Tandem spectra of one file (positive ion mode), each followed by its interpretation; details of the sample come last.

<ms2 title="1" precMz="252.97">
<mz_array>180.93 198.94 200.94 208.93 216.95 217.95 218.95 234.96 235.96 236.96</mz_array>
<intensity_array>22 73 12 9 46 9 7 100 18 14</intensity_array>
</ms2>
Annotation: Reads as inorganic or metal-containing ion. RT 11.8 min.

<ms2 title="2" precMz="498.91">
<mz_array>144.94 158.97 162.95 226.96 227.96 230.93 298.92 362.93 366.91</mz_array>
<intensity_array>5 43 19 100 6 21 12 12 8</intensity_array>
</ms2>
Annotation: Reads as inorganic or metal-containing ion. RT 10.8 min.

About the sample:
Mass spectrometer: micrOTOF-Q II
Material: amphotericin B
Run type: standard
Study: FiveStrainsEndophActinobLychnop AmpBStd
Tags: Endophytic actinobacteria, Lychnophora ericoides
MassIVE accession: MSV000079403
